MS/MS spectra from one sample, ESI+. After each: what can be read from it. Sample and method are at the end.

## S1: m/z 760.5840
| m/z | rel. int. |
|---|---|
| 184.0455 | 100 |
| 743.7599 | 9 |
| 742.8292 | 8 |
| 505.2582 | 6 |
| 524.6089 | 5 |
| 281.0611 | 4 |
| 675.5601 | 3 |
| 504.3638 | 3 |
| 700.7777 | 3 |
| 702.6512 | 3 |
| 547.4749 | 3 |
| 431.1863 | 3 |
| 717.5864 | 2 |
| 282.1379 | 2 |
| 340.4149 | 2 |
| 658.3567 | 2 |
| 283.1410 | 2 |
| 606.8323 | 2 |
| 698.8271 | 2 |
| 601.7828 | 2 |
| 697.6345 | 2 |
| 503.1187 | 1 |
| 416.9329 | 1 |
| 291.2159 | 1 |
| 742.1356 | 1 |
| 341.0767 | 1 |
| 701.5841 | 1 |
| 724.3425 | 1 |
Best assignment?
Ion formula C42H83NO8P+; adduct and structure open. RT = 4890 s

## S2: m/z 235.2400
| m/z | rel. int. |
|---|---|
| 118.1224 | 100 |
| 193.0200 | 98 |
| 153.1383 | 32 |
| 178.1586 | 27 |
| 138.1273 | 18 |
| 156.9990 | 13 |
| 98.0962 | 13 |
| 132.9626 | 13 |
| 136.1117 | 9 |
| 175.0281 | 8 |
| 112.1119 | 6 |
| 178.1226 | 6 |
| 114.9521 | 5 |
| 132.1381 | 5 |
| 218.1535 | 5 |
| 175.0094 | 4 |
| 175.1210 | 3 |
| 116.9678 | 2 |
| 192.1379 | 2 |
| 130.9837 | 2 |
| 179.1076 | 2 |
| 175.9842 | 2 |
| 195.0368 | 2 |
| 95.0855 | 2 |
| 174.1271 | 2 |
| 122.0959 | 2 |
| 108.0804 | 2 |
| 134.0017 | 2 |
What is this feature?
The ion at 118.1224 would be the monomer if this is a proton-bound dimer. RT = 4891 s

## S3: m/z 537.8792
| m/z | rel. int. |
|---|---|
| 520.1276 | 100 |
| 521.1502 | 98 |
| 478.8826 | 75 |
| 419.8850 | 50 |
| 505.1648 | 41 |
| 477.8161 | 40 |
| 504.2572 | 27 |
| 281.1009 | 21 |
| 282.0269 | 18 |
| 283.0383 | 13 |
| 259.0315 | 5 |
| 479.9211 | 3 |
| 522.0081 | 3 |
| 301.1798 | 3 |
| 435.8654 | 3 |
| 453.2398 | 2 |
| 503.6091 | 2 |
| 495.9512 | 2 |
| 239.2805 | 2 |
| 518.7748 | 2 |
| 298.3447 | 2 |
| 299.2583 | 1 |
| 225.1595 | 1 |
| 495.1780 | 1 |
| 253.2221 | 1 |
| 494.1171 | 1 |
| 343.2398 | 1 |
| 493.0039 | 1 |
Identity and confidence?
Likely inorganic or metal-containing ion. A better scan would help confirm this. (p = 0.78). RT = 4894 s

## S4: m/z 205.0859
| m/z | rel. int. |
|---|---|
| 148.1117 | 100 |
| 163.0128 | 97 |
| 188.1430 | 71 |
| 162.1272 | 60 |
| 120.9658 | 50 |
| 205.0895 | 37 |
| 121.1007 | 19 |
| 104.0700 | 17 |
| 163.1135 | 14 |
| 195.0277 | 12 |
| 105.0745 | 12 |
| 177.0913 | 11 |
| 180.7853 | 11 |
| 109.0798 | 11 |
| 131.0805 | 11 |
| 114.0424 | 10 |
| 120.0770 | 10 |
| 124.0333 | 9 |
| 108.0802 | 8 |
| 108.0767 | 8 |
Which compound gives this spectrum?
Tentative composition C12H13O3+. This spectrum alone may not be enough to confirm it. RT = 4894 s

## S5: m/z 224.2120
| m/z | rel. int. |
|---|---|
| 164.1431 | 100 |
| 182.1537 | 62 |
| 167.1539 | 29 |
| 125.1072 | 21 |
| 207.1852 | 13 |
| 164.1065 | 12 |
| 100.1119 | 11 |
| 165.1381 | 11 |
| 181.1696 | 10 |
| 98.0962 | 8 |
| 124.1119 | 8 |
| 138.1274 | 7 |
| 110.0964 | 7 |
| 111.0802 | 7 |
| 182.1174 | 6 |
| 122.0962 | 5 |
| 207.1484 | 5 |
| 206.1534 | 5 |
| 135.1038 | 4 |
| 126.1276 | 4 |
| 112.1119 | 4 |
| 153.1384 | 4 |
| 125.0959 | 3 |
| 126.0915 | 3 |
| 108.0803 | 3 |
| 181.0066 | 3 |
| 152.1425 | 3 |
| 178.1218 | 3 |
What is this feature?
C13H26N3+; most likely C13H25N3 as [M+H]+. No structure assigned. (p = 0.86). RT = 4898 s.
Peak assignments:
  m/z 207.1852 C13H23N2+
  m/z 181.1696 C11H21N2+
  m/z 167.1539 C10H19N2+
  m/z 165.1381 C10H17N2+
  m/z 164.1431 C11H18N+
  m/z 153.1384 C9H17N2+
  m/z 138.1274 C9H16N+
  m/z 126.1276 C8H16N+
  m/z 125.1072 C7H13N2+
  m/z 124.1119 C8H14N+
  m/z 122.0962 C8H12N+
  m/z 112.1119 C7H14N+
  m/z 110.0964 C7H12N+
  m/z 100.1119 C6H14N+
  m/z 98.0962 C6H12N+
Chance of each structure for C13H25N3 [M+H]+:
  11% CC(C)C1N2CC3(C)CN1CC(C)(C2)C3N
  89% none of these

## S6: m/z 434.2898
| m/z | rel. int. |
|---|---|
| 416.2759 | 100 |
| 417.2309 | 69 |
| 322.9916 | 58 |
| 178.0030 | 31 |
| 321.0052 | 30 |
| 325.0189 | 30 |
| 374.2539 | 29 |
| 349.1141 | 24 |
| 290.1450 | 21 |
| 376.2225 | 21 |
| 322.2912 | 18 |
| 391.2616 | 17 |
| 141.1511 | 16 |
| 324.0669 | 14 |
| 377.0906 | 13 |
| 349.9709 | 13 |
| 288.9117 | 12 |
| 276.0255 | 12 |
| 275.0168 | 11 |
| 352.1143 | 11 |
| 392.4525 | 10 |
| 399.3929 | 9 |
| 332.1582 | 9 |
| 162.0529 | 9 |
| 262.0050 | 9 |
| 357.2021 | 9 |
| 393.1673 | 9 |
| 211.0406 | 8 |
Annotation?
Tentative composition C25H40NO5+. Some main peaks are unassigned, so the spectrum may be mixed. RT = 4914 s

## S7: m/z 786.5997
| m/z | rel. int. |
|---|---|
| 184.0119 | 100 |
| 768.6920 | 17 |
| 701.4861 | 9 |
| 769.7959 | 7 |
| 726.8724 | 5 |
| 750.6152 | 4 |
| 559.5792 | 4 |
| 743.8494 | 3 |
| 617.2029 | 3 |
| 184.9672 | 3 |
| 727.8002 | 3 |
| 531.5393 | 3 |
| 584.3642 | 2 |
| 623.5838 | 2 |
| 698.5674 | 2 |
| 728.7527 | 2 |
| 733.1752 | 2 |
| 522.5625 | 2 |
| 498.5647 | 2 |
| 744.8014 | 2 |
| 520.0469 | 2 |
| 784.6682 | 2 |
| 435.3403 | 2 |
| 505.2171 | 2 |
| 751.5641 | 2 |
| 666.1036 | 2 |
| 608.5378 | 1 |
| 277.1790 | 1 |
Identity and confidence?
Tentative composition C44H85NO8P+. RT = 4917 s

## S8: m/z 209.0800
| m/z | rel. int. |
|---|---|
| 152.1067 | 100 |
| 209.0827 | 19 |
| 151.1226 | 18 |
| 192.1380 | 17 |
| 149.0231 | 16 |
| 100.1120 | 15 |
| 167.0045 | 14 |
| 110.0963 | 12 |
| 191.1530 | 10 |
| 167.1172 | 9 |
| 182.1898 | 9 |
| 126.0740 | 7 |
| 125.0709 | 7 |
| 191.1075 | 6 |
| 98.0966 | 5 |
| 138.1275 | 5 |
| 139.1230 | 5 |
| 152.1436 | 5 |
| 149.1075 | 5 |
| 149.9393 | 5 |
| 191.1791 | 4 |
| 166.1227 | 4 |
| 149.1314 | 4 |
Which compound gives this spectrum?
Tentative composition C11H13O4+. A better scan would help confirm this. RT = 4923 s

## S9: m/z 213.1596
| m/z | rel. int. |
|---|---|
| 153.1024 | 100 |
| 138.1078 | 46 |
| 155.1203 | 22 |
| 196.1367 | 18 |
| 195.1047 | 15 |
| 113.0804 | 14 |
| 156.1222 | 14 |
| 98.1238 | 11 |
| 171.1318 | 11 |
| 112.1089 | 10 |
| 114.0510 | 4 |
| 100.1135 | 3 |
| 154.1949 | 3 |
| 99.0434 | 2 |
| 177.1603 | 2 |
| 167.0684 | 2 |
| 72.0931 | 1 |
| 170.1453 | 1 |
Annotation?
C11H21N2O2+; most likely C11H20N2O2 as [M+H]+. No structure assigned. Some main peaks are unassigned, so the spectrum may be mixed. RT = 4929 s

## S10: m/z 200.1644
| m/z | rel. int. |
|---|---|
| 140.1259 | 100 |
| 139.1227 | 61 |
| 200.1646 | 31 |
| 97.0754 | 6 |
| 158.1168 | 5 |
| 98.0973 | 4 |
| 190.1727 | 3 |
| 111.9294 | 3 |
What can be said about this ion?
Fragments with one fitting formula: 139.1227 C8H15N2+. RT = 4930 s

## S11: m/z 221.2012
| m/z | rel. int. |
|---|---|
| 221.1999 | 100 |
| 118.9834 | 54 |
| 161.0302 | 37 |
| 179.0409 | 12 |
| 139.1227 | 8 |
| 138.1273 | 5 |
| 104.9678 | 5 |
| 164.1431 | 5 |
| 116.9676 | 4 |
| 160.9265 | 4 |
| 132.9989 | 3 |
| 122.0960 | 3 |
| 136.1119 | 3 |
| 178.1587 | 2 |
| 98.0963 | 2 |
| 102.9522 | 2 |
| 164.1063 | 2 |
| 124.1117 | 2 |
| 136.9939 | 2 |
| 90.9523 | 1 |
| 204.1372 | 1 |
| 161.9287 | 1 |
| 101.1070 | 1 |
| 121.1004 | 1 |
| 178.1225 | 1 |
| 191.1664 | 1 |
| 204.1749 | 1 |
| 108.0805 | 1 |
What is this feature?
Tentative composition C14H25N2+. This ion alone may not settle the call. RT = 4937 s

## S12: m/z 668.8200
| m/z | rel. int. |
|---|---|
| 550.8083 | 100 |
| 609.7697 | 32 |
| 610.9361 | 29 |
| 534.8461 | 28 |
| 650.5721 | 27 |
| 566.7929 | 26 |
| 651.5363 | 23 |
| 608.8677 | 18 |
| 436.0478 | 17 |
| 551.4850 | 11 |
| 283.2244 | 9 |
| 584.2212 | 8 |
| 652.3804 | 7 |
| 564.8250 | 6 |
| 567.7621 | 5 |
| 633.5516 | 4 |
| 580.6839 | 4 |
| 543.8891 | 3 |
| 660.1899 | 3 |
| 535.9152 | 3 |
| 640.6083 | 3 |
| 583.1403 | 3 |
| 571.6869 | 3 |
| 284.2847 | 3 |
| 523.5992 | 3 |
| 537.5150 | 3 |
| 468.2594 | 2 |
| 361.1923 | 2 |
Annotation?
Likely inorganic or metal-containing ion. (p = 0.65). RT = 4939 s

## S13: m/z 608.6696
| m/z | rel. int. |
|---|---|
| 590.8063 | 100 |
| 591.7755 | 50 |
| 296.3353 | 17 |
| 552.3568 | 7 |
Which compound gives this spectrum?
Likely inorganic or metal-containing ion. (p = 0.80). RT = 4943 s

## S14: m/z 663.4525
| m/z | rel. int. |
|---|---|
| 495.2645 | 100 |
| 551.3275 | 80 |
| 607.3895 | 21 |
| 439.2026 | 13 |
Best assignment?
[M+H]+ of C42H63O4P, probably Tris(2,4-di-tert-butylphenyl)phosphate, CC(C)(C)c1ccc(OP(=O)(Oc2ccc(C(C)(C)C)cc2C(C)(C)C)Oc2ccc(C(C)(C)C)cc2C(C)(C)C)c(C(C)(C)C)c1. (p = 0.80). RT = 4945 s.
Peak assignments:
  m/z 607.3895 C38H56O4P+
  m/z 551.3275 C34H48O4P+
  m/z 495.2645 C30H40O4P+
  m/z 439.2026 C26H32O4P+
Chance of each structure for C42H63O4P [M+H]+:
  80% Tris(2,4-di-tert-butylphenyl)phosphate, CC(C)(C)c1ccc(OP(=O)(Oc2ccc(C(C)(C)C)cc2C(C)(C)C)Oc2ccc(C(C)(C)C)cc2C(C)(C)C)c(C(C)(C)C)c1
  4% tris(3,5-ditert-butylphenyl) phosphate, CC(C)(C)c1cc(OP(=O)(Oc2cc(C(C)(C)C)cc(C(C)(C)C)c2)Oc2cc(C(C)(C)C)cc(C(C)(C)C)c2)cc(C(C)(C)C)c1
  16% none of these

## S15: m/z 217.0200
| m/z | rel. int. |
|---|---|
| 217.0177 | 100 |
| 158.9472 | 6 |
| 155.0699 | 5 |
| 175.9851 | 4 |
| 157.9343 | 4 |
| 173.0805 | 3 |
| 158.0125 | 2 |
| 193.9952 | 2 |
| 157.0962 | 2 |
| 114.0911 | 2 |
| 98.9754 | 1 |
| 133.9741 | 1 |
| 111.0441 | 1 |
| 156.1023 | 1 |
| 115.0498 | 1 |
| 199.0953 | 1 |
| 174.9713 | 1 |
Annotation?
Unassigned. RT = 4947 s

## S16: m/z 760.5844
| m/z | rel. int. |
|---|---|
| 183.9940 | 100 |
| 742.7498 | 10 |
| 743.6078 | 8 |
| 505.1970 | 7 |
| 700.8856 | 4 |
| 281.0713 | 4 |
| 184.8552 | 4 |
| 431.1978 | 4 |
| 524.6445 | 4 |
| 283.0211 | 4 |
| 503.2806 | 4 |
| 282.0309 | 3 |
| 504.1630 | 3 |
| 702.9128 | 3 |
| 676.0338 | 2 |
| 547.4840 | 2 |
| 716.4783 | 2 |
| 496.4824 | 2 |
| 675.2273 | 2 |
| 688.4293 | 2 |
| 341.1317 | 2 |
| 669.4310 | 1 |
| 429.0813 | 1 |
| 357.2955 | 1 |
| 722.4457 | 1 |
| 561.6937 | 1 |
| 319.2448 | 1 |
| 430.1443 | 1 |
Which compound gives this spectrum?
Likely the lipid PC 34:1 (C42H82NO8P, [M+H]+). (p = 0.75). RT = 4956 s

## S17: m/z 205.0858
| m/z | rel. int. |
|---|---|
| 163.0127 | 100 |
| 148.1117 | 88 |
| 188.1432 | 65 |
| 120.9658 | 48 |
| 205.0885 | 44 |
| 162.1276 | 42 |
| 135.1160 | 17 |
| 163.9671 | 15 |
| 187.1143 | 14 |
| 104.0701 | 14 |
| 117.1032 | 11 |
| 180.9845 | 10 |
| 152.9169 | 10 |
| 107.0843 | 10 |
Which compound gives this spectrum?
Not annotated. RT = 4958 s

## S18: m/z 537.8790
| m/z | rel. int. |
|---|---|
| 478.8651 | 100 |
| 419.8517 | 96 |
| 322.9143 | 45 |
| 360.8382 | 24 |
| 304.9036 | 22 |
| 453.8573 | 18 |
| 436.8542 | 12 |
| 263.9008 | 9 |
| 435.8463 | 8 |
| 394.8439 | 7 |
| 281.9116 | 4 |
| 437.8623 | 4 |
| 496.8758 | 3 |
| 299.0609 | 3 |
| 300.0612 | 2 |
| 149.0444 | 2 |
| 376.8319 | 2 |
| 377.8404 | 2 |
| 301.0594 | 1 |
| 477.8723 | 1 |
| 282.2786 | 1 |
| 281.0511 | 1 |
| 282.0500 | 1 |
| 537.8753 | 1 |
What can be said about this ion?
Likely inorganic or metal-containing ion. (p = 0.80). RT = 4959 s

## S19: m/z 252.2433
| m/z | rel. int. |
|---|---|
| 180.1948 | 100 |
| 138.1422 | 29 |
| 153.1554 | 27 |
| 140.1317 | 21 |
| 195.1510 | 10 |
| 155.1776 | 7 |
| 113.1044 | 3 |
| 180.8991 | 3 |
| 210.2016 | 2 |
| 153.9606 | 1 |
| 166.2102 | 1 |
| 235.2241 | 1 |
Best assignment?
Ion formula C15H30N3+; adduct and structure open. A better scan would help confirm this. Some main peaks are unassigned, so the spectrum may be mixed. RT = 4961 s

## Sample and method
Organism: Homo sapiens
Acquired on: LTQ Orbitrap Velos
Preparation in this study: MPLEx chloroform/methanol extraction; lipid (organic) phase analysed by LC-MS/MS on LTQ Orbitrap Velos, positive mode, HSS T3 column.
Run details: material: primary human airway epithelial cells; method: lipidomics, positive mode, LTQ Orbitrap Velos, HSS T3 column; extract: MPLEx chloroform/methanol, organic phase; time: 0 h; treatment: icMERS-CoV infection
Data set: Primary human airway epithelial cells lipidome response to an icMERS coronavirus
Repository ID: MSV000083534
